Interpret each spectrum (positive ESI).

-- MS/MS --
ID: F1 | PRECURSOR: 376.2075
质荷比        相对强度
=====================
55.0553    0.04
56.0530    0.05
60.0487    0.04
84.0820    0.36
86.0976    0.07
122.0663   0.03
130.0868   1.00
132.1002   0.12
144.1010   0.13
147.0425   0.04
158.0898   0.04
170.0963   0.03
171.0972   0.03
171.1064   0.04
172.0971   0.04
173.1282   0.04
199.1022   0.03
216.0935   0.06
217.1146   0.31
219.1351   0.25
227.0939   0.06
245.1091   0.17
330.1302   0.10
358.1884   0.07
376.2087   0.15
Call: Fragments with one fitting formula: 86.0976 C5H12N+, 84.0820 C5H10N+. Commonly read as 84.0820 (lysine or pipecolate immonium), though other structures fit. Elutes at 514 s.

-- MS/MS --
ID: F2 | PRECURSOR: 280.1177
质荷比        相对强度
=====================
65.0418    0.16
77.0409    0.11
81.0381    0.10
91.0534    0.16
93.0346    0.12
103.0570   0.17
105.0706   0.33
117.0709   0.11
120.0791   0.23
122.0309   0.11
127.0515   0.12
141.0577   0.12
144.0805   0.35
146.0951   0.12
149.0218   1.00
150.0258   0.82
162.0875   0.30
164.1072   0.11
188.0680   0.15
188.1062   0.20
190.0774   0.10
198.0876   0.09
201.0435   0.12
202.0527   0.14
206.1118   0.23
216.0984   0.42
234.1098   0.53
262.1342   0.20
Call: C14H18NO5+; most likely C14H17NO5 as [M+H]+. No structure assigned. Elutes at 515 s.

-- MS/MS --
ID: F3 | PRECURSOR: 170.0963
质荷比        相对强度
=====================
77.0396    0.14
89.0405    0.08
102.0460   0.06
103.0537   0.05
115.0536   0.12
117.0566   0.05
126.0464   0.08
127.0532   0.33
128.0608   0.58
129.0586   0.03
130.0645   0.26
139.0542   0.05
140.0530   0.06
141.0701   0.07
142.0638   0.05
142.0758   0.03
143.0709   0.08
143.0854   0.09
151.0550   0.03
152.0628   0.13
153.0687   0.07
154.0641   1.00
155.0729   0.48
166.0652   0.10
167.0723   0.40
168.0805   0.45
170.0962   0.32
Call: The ion is C12H12N+. Elutes at 516 s.

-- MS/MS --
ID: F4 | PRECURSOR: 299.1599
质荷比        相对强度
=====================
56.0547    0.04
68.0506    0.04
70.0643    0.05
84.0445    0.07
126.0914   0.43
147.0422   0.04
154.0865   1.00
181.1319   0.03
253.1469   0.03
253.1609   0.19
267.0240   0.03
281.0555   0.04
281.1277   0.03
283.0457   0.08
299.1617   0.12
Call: C14H23N2O5+; most likely C14H22N2O5 as [M+H]+. No structure assigned. Likely class: Carboxylic acids and derivatives. Estimated probability 0.72. Elutes at 516 s.
Annotated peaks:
- 68.0506 C4H6N+
- 70.0643 C4H8N+
- 84.0445 C4H6NO+
- 126.0914 C7H12NO+
- 154.0865 C8H12NO2+
- 299.1617 precursor

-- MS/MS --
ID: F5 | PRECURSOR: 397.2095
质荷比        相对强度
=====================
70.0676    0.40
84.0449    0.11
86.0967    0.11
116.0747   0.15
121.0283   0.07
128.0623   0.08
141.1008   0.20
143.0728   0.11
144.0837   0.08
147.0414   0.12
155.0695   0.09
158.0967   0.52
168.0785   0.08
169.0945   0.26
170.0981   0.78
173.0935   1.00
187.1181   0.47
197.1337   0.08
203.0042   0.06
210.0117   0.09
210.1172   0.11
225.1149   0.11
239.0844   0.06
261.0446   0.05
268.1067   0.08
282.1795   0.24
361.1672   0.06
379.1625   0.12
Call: Fragments with one fitting formula: 158.0967 C11H12N+, 86.0967 C5H12N+, 84.0449 C4H6NO+. Elutes at 516 s.

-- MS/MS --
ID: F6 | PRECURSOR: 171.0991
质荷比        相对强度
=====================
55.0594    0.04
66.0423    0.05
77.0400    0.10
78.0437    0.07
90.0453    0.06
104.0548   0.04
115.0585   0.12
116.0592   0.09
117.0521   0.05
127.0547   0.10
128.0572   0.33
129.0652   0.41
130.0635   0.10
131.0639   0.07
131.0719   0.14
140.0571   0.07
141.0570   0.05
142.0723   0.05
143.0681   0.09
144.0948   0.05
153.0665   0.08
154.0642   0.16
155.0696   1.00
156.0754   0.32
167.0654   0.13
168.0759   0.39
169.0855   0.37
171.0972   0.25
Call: The ion is C12H12N+. The selected precursor is its M+1 isotope peak. Elutes at 517 s.

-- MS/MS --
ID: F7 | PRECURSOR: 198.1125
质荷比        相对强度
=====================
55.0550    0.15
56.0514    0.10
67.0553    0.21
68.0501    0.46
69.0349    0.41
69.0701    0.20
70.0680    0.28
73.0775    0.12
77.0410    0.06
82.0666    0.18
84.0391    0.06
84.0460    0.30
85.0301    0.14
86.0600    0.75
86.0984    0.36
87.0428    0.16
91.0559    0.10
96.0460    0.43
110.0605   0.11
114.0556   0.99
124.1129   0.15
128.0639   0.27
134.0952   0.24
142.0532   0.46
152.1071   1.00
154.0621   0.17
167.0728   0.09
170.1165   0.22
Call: Ion formula probably C10H16NO3+. The call may need more than this one scan. Estimated probability 0.75. Elutes at 518 s.
Ranked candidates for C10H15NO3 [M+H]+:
- 5-oxo-1-pent-4-enylpyrrolidine-2-carboxylic acid, C=CCCCN1C(=O)CCC1C(=O)O: 11%
- other: 89%
Annotated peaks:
- 55.0550 C4H7+
- 67.0553 C5H7+
- 68.0501 C4H6N+
- 69.0701 C5H9+
- 86.0600 C4H8NO+
- 110.0605 C6H8NO+ (loss of C4H8O2)
- 114.0556 C5H8NO2+ (loss of C5H8O)
- 124.1129 C8H14N+ (loss of C2H2O3)
- 152.1071 C9H14NO+ (loss of CH2O2)
- 154.0621 C8H10O3+•

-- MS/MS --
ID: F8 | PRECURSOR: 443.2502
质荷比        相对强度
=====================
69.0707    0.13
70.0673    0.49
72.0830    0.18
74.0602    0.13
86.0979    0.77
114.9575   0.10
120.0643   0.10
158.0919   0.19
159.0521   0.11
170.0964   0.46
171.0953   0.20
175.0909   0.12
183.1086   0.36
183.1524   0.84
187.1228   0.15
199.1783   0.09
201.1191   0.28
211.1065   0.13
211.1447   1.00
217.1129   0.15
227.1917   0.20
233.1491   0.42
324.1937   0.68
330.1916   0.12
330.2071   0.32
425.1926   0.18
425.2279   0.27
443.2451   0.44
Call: Ion formula probably C20H35N4O7+. Estimated probability 0.54. Elutes at 518 s.
Annotated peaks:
- 69.0707 C5H9+
- 74.0602 C3H8NO+
- 158.0919 C6H12N3O2+
- 159.0521 C4H7N4O3+
- 170.0964 C12H12N+
- 183.1086 C4H15N4O4+
- 187.1228 C12H15N2+
- 211.1447 C11H19N2O2+
- 233.1491 C10H21N2O4+
- 330.1916 C16H28NO6+
- 330.2071 C18H26N4O2+•

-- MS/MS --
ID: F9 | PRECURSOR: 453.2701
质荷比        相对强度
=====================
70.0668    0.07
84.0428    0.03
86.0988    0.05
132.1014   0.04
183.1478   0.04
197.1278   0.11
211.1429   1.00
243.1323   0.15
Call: Ion formula probably C22H37N4O6+. Estimated probability 0.68. Elutes at 518 s.
Annotated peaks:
- 197.1278 C10H17N2O2+
- 211.1429 C11H19N2O2+

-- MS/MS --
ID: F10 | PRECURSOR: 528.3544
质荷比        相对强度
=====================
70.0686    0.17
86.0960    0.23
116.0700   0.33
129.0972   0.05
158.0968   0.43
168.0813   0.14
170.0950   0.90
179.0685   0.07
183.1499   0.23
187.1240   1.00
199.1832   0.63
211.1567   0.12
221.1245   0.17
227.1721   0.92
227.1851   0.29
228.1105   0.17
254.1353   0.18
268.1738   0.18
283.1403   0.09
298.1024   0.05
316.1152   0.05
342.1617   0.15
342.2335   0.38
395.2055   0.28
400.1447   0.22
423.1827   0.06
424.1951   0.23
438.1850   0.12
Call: Fragments with one fitting formula: 158.0968 C11H12N+, 116.0700 C5H10NO2+, 86.0960 C5H12N+. Commonly read as 86.0960 (leucine or isoleucine immonium), though other structures fit. Elutes at 519 s.

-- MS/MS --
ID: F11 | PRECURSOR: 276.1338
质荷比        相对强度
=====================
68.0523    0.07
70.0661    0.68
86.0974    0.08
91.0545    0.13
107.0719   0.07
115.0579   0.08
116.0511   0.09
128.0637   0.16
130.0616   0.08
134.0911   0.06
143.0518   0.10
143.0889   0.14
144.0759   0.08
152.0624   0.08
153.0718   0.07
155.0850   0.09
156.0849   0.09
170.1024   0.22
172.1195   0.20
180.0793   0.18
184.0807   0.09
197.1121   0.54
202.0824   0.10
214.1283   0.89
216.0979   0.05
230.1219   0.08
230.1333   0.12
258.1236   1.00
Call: C14H18N3O3+; most likely C14H17N3O3 as [M+H]+. No structure assigned. Elutes at 520 s.

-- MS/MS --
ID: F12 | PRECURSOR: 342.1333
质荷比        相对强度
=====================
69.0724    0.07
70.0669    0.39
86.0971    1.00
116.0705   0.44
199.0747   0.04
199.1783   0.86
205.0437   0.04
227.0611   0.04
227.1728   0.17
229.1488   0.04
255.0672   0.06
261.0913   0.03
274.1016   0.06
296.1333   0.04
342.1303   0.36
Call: Fragments with one fitting formula: 116.0705 C5H10NO2+, 86.0971 C5H12N+. Commonly read as 86.0971 (leucine or isoleucine immonium), though other structures fit. Elutes at 520 s.

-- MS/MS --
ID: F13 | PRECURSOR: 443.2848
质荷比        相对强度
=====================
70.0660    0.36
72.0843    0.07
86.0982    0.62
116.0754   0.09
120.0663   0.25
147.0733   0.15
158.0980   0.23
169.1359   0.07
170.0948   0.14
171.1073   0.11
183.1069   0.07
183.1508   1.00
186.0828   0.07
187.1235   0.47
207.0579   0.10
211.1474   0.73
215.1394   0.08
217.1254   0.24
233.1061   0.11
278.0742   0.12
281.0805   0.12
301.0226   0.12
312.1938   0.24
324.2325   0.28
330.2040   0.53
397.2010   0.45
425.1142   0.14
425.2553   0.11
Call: Ion formula probably C21H39N4O6+. Elutes at 520 s.

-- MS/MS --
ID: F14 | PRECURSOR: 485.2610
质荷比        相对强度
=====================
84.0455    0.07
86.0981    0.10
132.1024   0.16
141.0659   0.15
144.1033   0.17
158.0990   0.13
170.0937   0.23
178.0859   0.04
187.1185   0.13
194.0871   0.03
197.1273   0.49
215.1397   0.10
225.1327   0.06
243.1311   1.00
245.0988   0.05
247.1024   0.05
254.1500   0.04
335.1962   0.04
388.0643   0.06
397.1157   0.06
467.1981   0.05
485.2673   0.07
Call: Ion formula probably C22H37N4O8+. Estimated probability 0.90. Elutes at 520 s.
Annotated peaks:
- 84.0455 C4H6NO+
- 132.1024 C6H14NO2+
- 141.0659 C6H9N2O2+
- 187.1185 C7H15N4O2+
- 215.1397 C10H19N2O3+
- 225.1327 C9H21O6+
- 243.1311 C6H19N4O6+
- 245.0988 C6H17N2O8+
- 247.1024 C8H15N4O5+
- 335.1962 C18H27N2O4+

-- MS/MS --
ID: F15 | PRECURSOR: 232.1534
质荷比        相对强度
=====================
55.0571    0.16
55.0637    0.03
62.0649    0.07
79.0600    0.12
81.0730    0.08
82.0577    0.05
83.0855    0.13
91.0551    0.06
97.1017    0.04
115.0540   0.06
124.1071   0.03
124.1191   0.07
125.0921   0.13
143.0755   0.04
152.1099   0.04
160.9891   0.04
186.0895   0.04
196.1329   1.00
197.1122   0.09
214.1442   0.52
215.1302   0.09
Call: Ion formula probably C11H22NO4+. The call may need more than this one scan. Estimated probability 0.75. Elutes at 521 s.
Annotated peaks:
- 83.0855 C6H11+
- 91.0551 C7H7+
- 97.1017 C7H13+
- 115.0540 C9H7+
- 196.1329 C11H18NO2+ (loss of 2 H2O)
- 214.1442 C11H20NO3+ (loss of H2O)

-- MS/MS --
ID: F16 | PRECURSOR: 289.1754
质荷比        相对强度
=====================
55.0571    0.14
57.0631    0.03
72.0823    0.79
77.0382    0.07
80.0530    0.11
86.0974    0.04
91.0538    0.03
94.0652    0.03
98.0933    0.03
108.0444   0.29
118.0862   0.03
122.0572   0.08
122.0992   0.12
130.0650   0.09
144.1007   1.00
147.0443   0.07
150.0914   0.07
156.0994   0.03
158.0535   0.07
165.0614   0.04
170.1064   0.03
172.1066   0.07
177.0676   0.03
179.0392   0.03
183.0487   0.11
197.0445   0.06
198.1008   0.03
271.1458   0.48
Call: Fragments with one fitting formula: 77.0382 C6H5+. Elutes at 521 s.

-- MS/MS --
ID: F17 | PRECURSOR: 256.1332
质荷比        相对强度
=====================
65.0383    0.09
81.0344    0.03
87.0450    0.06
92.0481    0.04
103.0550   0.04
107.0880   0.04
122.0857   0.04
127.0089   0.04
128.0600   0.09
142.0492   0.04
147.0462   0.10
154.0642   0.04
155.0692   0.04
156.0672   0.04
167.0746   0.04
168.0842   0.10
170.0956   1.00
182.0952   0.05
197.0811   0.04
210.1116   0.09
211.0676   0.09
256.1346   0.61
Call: Ion formula probably C16H18NO2+. The call may need more than this one scan. Estimated probability 0.58. Elutes at 522 s.
Annotated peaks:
- 65.0383 C5H5+
- 87.0450 C4H7O2+
- 103.0550 C8H7+
- 170.0956 C12H12N+ (loss of C4H6O2)
- 256.1346 precursor

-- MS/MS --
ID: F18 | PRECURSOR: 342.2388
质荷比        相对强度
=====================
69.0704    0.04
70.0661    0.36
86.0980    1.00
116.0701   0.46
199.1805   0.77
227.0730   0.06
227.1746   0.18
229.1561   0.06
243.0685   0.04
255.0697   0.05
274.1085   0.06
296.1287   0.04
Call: The ion is C17H32N3O4+. Likely class: Carboxylic acids and derivatives. Estimated probability 1.00. Elutes at 522 s.
Annotated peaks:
- 70.0661 C4H8N+
- 116.0701 C5H10NO2+
- 199.1805 C11H23N2O+
- 227.1746 C12H23N2O2+
- 229.1561 C11H21N2O3+

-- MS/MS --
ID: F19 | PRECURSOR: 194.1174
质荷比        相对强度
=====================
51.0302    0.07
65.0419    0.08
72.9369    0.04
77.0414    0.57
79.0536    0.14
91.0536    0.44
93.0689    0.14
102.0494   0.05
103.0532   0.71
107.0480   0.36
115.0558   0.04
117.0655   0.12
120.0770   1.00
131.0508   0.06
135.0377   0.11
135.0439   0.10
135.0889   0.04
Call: Ion formula probably C11H16NO2+. The call may need more than this one scan. Elutes at 523 s.

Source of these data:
Source given for the study: vinegar
Instrument: Agilent 5977B,  TripleTOF5600
Sample metadata: material: commercial vinegar
Title: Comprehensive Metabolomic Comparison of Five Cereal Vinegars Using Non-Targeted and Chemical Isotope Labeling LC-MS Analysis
Tags: GC-MS, LC-MS
